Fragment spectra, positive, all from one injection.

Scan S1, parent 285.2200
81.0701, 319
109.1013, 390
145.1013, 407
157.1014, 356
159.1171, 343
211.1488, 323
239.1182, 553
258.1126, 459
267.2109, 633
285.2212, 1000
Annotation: Low-mass fragments fit 159.1171 C12H15+, 157.1014 C12H13+, 109.1013 C8H13+, 81.0701 C6H9+. Formula: undetermined. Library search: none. RT = 7.7 min

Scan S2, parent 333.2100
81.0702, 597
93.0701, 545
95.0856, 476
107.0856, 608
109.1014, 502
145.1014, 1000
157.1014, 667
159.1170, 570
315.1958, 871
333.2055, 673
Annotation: Low-mass fragments fit 159.1170 C12H15+, 157.1014 C12H13+, 109.1014 C8H13+, 107.0856 C8H11+, 95.0856 C7H11+, 93.0701 C7H9+, 81.0702 C6H9+. Formula: undetermined. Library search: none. RT = 8.0 min

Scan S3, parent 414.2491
143.0858, 243 C11H11+
169.1014, 370 C13H13+
199.1483, 324 C15H19+
209.1328, 536 C16H17+
227.1433, 430 C16H19O+
237.1279, 303
255.1382, 1000
269.1539, 214 C18H21O2+
273.1486, 307
287.1641, 402 C18H23O3+
Annotation: C21H36NO7+; most likely C21H32O7 as [M+NH4]+. No structure assigned. RT = 8.2 min

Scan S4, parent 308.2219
81.0702, 164 C6H9+
83.0858, 78 C6H11+
95.0857, 44 C7H11+
107.0858, 48 C8H11+
109.1015, 55 C8H13+
112.1123, 47 C7H14N+
140.1072, 523 C8H14NO+
151.1121, 58 C10H15O+
158.1179, 212 C8H16NO2+
308.2221, 1000 C18H30NO3+ precursor
Annotation: Ion formula probably C18H30NO3+. RT = 8.3 min

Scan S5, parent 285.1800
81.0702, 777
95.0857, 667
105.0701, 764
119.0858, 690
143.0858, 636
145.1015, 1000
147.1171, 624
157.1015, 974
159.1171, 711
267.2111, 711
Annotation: Low-mass fragments fit 147.1171 C11H15+, 119.0858 C9H11+, 105.0701 C8H9+, 95.0857 C7H11+, 81.0702 C6H9+. Formula: undetermined. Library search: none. RT = 8.4 min

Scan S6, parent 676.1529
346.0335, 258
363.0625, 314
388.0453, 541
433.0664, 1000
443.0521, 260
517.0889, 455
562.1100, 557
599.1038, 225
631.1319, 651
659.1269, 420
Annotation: Precursor loses NH3 to 659.1269, CH3NO to 631.1319. Formula: undetermined. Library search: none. RT = 8.4 min

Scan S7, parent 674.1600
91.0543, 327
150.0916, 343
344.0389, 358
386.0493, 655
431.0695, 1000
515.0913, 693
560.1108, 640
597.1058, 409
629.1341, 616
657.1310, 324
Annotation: Low-mass fragments fit 150.0916 C9H12NO+, 91.0543 C7H7+. Commonly read as 91.0543 (benzyl or tropylium), though other structures fit. Formula: undetermined. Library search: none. RT = 8.4 min

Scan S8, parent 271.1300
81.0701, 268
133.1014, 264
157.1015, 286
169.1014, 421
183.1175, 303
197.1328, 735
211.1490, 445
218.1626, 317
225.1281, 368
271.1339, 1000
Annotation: Low-mass fragments fit 157.1015 C12H13+, 133.1014 C10H13+, 81.0701 C6H9+. Formula: undetermined. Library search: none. RT = 8.7 min

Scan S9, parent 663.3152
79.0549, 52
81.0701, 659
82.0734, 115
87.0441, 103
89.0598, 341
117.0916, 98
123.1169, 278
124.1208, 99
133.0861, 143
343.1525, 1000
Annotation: Low-mass fragments fit 133.0861 C6H13O3+, 123.1169 C9H15+, 117.0916 C6H13O2+, 89.0598 C4H9O2+, 87.0441 C4H7O2+, 81.0701 C6H9+, 79.0549 C6H7+. Commonly read as 89.0598 (polyethylene glycol unit), though other structures fit. Tentative formulas, best first: C31H52O13P+, score 0.23; C36H48NaO10+, score 0.22. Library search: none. RT = 8.7 min

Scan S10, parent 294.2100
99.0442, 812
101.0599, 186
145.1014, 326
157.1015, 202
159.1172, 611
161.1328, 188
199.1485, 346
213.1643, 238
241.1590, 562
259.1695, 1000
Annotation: Formula: undetermined. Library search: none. RT = 8.8 min

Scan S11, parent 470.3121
195.1172, 898 C15H15+
197.1328, 1000 C15H17+
207.1175, 546 C16H15+
209.1330, 564 C16H17+
225.1282, 727 C16H17O+
243.1384, 687 C16H19O2+
251.1797, 604 C19H23+
279.1746, 711
297.1850, 882
329.2118, 566
Annotation: Ion formula probably C25H44NO7+. RT = 8.9 min

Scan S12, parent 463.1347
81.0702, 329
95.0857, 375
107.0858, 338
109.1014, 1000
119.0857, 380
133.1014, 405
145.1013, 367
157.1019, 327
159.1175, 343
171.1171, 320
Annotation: Low-mass fragments fit 171.1171 C13H15+, 159.1175 C12H15+, 157.1019 C12H13+, 133.1014 C10H13+, 119.0857 C9H11+, 109.1014 C8H13+, 107.0858 C8H11+, 95.0857 C7H11+, 81.0702 C6H9+. Tentative formulas, best first: C21H23N2O10+, score 0.28. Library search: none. RT = 9.1 min

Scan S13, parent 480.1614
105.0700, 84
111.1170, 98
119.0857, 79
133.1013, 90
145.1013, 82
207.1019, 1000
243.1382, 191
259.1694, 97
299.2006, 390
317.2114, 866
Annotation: Low-mass fragments fit 133.1013 C10H13+, 119.0857 C9H11+, 111.1170 C8H15+, 105.0700 C8H9+. Formula: undetermined. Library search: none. RT = 9.4 min

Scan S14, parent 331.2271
109.1013, 529 C8H13+
121.1013, 467 C9H13+
143.0857, 517 C11H11+
145.1014, 414
157.1014, 620 C12H13+
171.1170, 424 C13H15+
213.1639, 481 C16H21+
241.1590, 626 C17H21O+ (loss of C4H10O2)
313.1796, 1000
331.2268, 488 C21H31O3+ precursor
Annotation: Ion formula probably C21H31O3+. RT = 9.5 min

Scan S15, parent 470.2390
161.0963, 165 C11H13O+
163.0756, 37
171.0806, 58 C12H11O+
173.0963, 33
175.0756, 37
189.0912, 235 C12H13O2+
199.0756, 84 C13H11O2+
217.0863, 257 C13H13O3+
249.1124, 1000 C14H17O4+
267.1227, 116 C14H19O5+
Annotation: C23H36NO9+; most likely C23H32O9 as [M+NH4]+. No structure assigned. RT = 10.0 min

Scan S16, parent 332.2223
77.9845, 181
98.0602, 1000 C5H8NO+
Annotation: Ion formula C20H30NO3+; adduct and structure open. Likely class: Steroids and steroid derivatives. This scan alone may not settle the call. RT = 11.2 min

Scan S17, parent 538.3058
85.1015, 144 C6H13+
89.0599, 535 C4H9O2+
121.0650, 554 C8H9O+
133.0862, 499 C6H13O3+
165.0915, 399 C10H13O2+
209.1176, 189 C12H17O3+
247.2064, 108 C17H27O+
291.2319, 163 C19H31O2+
315.1809, 1000 C16H27O6+
441.3225, 541 C25H45O6+ (loss of H3NO3S)
Annotation: [M+NH4]+ of C25H44O9S; a weak lead is CCCCCCCCCc1ccc(OCCOCCOCCOCCOCCOS(=O)(=O)O)cc1 or something close to it. Likely class: Benzene and substituted derivatives. RT = 11.2 min.
Structure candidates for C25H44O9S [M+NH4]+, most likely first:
- CCCCCCCCCc1ccc(OCCOCCOCCOCCOCCOS(=O)(=O)O)cc1: 0.29
- CCCCCCC(C)(C)c1ccc(OCCOCCOCCOCCOCCOS(=O)(=O)O)cc1 (in silico): 0.09
- something else: 0.62

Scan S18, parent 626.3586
85.1014, 247 C6H13+
89.0600, 1000 C4H9O2+
121.0651, 359 C8H9O+
133.0862, 847 C6H13O3+
165.0916, 261 C10H13O2+
177.1128, 296 C8H17O4+
291.2316, 362 C19H31O2+
403.2332, 338 C20H35O8+
529.3746, 941 C29H53O8+ (loss of H3NO3S)
546.4026, 298 C29H56NO8+ (loss of SO3)
Annotation: Ion formula probably C29H56NO11S+. RT = 11.3 min

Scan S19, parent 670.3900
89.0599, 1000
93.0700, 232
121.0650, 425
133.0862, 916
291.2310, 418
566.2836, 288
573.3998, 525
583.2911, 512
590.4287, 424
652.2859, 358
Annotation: Low-mass fragments fit 133.0862 C6H13O3+, 121.0650 C8H9O+, 93.0700 C7H9+, 89.0599 C4H9O2+. Commonly read as 133.0862 (polyethylene glycol unit), 89.0599 (polyethylene glycol unit), though other structures fit. Formula: undetermined. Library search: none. RT = 11.3 min

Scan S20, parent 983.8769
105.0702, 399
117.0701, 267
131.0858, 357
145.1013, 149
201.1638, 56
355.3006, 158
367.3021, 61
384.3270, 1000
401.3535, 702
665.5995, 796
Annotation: Low-mass fragments fit 131.0858 C10H11+, 117.0701 C9H9+, 105.0702 C8H9+. Formula: undetermined. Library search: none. RT = 11.3 min

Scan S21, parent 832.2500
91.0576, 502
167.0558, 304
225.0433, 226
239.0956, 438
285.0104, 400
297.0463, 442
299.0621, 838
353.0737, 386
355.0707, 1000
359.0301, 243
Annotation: Reads as siloxane background ion. RT = 11.4 min

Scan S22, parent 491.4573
109.1015, 30
210.1856, 1000 C13H24NO+
227.2123, 207 C13H27N2O+
474.4351, 42
Annotation: C31H59N2O2+; most likely C31H58N2O2 as [M+H]+. No structure assigned. RT = 12.0 min

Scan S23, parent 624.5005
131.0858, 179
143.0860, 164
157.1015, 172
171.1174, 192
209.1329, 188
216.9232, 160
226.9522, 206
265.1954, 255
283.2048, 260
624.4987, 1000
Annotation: Low-mass fragments fit 171.1174 C13H15+, 157.1015 C12H13+, 143.0860 C11H11+, 131.0858 C10H11+. Formula: undetermined. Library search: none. RT = 12.9 min

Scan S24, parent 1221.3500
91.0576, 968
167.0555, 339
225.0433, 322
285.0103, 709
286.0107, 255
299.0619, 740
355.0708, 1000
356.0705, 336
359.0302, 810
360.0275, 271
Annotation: Reads as siloxane background ion. RT = 12.9 min

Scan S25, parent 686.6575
105.0701, 699 C8H9+
122.0967, 59 C8H12N+
386.3427, 1000 C26H44NO+
403.3693, 303 C26H47N2O+
669.6317, 76 C44H81N2O2+ (loss of NH3)
Annotation: C44H84N3O2+; most likely C44H80N2O2 as [M+NH4]+. No structure assigned. RT = 13.0 min.
Structure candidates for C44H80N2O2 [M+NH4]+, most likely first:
- CCCCCCCCCCCCCCCCCC(=O)NCc1cccc(CNC(=O)CCCCCCCCCCCCCCCCC)c1: 0.48
- CCCCCCCCCCCCCCCCCC(=O)NCc1ccc(CNC(=O)CCCCCCCCCCCCCCCCC)cc1: 0.03
- something else: 0.49

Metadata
Source given for the study: environmental samples
Acquired on: Q Exactive
Preparation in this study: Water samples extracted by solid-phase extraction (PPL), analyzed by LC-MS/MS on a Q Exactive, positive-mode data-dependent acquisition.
Setting: coral reef, Moorea
Material: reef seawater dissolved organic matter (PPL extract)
Extract: solid-phase extraction (PPL)
Project: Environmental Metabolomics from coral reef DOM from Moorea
